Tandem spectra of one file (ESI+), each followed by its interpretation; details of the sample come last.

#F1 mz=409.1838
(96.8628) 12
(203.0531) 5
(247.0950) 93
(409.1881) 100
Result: Candidate ion formulas, none certain: C19H30NaO8+ (score 0.40, explains 80%). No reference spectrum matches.

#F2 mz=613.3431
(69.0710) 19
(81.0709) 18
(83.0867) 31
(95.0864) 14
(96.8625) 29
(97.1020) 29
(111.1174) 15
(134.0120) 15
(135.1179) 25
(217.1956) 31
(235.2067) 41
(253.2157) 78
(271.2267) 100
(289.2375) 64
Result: C28H53O14+; most likely C28H52O14 as [M+H]+. No structure assigned.

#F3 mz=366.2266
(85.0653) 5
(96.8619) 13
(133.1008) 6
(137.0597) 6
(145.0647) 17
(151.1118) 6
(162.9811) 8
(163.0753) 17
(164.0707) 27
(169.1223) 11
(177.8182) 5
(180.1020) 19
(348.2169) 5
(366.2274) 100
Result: Mass differences fit H2O to 348.2169. Small ions: 85.0653 C5H9O+. No confident formula. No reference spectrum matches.

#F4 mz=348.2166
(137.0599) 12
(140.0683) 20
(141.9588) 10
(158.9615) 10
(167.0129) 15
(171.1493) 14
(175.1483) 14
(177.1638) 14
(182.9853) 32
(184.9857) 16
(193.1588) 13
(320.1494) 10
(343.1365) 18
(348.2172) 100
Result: Tentative composition C20H30NO4+.

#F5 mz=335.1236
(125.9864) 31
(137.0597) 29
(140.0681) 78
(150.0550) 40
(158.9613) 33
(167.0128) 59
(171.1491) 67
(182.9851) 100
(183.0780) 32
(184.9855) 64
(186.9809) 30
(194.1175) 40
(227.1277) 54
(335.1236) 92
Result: Ion formula C16H19N2O6+; adduct and structure open. This scan alone may not settle the call. Some main peaks are unassigned, so the spectrum may be mixed.

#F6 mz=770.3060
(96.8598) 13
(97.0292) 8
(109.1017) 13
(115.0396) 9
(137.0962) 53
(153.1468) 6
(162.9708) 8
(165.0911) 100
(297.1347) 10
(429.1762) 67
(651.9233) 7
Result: Small ions: 115.0396 C5H7O3+, 109.1017 C8H13+, 97.0292 C5H5O2+. No confident formula. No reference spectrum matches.

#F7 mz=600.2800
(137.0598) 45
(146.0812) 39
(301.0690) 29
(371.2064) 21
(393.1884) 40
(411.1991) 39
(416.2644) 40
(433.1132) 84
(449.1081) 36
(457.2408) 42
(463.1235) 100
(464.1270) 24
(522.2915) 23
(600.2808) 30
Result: Small ions: 146.0812 C6H12NO3+. No confident formula. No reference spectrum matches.

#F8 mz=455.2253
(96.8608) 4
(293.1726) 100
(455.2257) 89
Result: Mass differences fit C6H10O5 to 293.1726. Candidate ion formulas, none certain: C21H36NaO9+ (score 0.16, explains 66%). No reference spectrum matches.

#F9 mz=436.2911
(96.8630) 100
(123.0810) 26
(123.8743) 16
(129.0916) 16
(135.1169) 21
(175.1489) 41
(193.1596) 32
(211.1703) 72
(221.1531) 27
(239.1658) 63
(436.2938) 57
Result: Tentative composition C21H42NO8+. Another ion of the same compound would help confirm this. Estimated probability 0.83.
Fragment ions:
  123.0810 = C8H11O+
  129.0916 = C7H13O2+
  135.1169 = C10H15+
  175.1489 = C13H19+
  193.1596 = C13H21O+
  211.1703 = C13H23O2+
  239.1658 = C14H23O3+
  436.2938 = precursor

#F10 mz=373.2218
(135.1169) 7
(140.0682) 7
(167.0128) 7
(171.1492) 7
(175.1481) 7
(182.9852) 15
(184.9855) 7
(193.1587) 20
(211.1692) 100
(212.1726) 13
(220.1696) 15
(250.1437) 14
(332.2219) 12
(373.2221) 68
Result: C19H33O7+; most likely C19H32O7 as [M+H]+. No structure assigned.

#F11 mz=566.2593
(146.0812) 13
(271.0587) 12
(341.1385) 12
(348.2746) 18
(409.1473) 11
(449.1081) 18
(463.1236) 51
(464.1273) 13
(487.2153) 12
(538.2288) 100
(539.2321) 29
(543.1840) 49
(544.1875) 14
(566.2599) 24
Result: Mass differences fit C2H4 to 538.2288. Small ions: 146.0812 C6H12NO3+. No confident formula. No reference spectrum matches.

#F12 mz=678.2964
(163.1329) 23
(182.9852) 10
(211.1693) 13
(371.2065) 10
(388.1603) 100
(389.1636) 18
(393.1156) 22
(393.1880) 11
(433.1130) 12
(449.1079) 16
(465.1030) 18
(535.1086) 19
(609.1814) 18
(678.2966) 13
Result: Tentative composition C30H48NO16+. This scan alone may not settle the call.

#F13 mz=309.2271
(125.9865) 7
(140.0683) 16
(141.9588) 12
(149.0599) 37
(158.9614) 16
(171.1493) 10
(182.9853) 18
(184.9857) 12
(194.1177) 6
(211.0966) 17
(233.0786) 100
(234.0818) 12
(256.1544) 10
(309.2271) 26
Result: Ion formula C15H33O6+; adduct and structure open. This scan alone may not settle the call. Some main peaks are unassigned, so the spectrum may be mixed.

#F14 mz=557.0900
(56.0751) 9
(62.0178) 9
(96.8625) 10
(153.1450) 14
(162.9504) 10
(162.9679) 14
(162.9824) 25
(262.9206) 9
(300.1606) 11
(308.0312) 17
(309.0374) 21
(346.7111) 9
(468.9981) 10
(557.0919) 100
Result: Tentative composition C24H22NaO14+.

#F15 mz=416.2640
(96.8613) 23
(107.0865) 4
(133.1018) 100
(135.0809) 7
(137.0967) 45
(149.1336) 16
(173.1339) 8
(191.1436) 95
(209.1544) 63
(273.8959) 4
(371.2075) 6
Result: C21H38NO7+; most likely C21H34O7 as [M+NH4]+. No structure assigned. Estimated probability 0.73.
Fragment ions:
  107.0865 = C8H11+
  133.1018 = C10H13+
  135.0809 = C9H11O+
  137.0967 = C9H13O+
  149.1336 = C11H17+
  173.1339 = C13H17+
  191.1436 = C13H19O+
  209.1544 = C13H21O2+
  371.2075 = C19H31O7+

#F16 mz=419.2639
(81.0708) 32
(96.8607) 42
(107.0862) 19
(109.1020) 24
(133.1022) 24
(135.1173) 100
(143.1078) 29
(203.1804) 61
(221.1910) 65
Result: C21H39O8+; most likely C21H38O8 as [M+H]+. No structure assigned. Estimated probability 0.90.
Fragment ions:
  81.0708 = C6H9+
  107.0862 = C8H11+
  109.1020 = C8H13+
  133.1022 = C10H13+
  135.1173 = C10H15+
  143.1078 = C8H15O2+
  203.1804 = C15H23+
  221.1910 = C15H25O+

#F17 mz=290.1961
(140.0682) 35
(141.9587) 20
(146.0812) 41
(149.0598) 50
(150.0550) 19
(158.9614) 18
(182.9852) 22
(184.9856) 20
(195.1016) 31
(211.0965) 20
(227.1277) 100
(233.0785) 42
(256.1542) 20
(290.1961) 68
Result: Small ions: 146.0812 C6H12NO3+. No confident formula. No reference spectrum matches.

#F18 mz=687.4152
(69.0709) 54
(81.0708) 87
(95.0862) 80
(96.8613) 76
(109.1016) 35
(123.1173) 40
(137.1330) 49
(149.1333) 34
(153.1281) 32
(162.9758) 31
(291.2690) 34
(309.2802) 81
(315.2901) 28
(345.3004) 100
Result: C32H63O15+; most likely C32H62O15 as [M+H]+. No structure assigned. Estimated probability 0.77.
Fragment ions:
  69.0709 = C5H9+
  81.0708 = C6H9+
  95.0862 = C7H11+
  109.1016 = C8H13+
  123.1173 = C9H15+
  137.1330 = C10H17+
  149.1333 = C11H17+
  153.1281 = C10H17O+
  291.2690 = C20H35O+
  309.2802 = C20H37O2+
  315.2901 = C19H39O3+
  345.3004 = C20H41O4+

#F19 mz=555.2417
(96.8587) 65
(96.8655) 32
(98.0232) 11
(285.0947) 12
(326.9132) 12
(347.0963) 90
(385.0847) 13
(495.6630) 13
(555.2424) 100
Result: Tentative composition C25H40NaO12+. Another ion of the same compound would help confirm this.

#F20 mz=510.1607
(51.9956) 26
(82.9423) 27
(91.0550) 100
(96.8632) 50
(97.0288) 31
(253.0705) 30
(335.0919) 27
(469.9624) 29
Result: Tentative composition C23H28NO12+. Estimated probability 0.71.
Fragment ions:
  51.9956 = C3O+•
  91.0550 = C7H7+
  97.0288 = C5H5O2+
  335.0919 = C20H15O5+

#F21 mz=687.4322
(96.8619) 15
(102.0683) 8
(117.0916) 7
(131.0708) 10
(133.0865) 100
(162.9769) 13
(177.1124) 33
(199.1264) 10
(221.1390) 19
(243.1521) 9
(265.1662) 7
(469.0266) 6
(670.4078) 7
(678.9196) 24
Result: Small ions: 133.0865 C6H13O3+, 117.0916 C6H13O2+. Possible markers: 133.0865 (polyethylene glycol unit). No confident formula. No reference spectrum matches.

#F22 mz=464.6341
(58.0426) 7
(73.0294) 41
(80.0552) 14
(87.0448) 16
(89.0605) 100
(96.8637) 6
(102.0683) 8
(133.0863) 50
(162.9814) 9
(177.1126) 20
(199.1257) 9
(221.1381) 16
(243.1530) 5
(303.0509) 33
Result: Small ions: 89.0605 C4H9O2+, 87.0448 C4H7O2+, 73.0294 C3H5O2+. Possible markers: 89.0605 (polyethylene glycol unit). No confident formula. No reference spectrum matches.

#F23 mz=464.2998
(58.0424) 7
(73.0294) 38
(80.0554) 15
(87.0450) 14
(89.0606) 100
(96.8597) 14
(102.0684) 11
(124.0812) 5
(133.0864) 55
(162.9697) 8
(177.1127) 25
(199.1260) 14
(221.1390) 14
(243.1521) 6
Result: Small ions: 89.0606 C4H9O2+, 87.0450 C4H7O2+, 73.0294 C3H5O2+. Possible markers: 89.0606 (polyethylene glycol unit). Candidate ion formulas, none certain: C26H42NO6+ (score 0.28, explains 63%). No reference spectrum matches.

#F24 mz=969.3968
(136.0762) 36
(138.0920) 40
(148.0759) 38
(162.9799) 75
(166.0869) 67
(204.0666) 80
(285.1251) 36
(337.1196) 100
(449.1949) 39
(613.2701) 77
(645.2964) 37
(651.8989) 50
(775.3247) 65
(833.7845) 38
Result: Mass differences fit C12H20O10 to 645.2964. Small ions: 138.0920 C8H12NO+. No confident formula. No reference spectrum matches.

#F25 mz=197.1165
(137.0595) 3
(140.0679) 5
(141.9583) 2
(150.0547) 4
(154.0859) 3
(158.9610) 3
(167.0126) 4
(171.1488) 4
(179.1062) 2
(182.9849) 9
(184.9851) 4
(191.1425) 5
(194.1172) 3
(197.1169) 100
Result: Ion formula C11H17O3+; adduct and structure open. This scan alone may not settle the call.

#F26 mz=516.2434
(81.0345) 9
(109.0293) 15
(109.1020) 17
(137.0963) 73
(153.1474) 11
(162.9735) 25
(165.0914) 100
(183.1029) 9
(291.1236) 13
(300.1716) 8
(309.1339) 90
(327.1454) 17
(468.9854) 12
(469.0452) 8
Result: C24H38NO11+; most likely C24H34O11 as [M+NH4]+. No structure assigned. Estimated probability 0.84.
Fragment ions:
  81.0345 = C5H5O+
  109.0293 = C6H5O2+
  109.1020 = C8H13+
  137.0963 = C9H13O+
  165.0914 = C10H13O2+
  183.1029 = C10H15O3+
  291.1236 = C16H19O5+
  309.1339 = C16H21O6+
  327.1454 = C16H23O7+
Ranked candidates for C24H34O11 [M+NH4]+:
  CC(=CCC(O)C(C)=CCO)C(=O)OCC1OC(OCCc2ccc(O)c(O)c2)C(O)C(O)C1O: 14%
  other: 86%

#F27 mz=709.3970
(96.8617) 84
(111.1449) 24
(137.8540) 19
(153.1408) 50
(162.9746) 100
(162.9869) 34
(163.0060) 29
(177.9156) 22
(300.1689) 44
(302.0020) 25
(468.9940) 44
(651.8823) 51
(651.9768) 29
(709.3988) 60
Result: Tentative composition C32H62NaO15+. Another ion of the same compound would help confirm this. Some main peaks are unassigned, so the spectrum may be mixed.

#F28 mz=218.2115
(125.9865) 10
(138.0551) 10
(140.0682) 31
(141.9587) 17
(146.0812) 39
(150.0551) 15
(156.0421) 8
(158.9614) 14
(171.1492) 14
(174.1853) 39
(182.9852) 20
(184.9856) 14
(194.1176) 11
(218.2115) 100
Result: Tentative composition C12H28NO2+. Some main peaks are unassigned, so the spectrum may be mixed.

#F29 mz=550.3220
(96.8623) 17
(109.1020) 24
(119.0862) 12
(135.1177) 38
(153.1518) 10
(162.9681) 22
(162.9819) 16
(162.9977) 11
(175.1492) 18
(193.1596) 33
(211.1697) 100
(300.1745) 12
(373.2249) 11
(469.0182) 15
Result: C26H48NO11+; most likely C26H44O11 as [M+NH4]+. No structure assigned. Class: Fatty Acyls. Estimated probability 0.88.
Fragment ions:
  109.1020 = C8H13+
  119.0862 = C9H11+
  135.1177 = C10H15+
  175.1492 = C13H19+
  193.1596 = C13H21O+
  211.1697 = C13H23O2+
  300.1745 = C19H24O3+•
  373.2249 = C19H33O7+
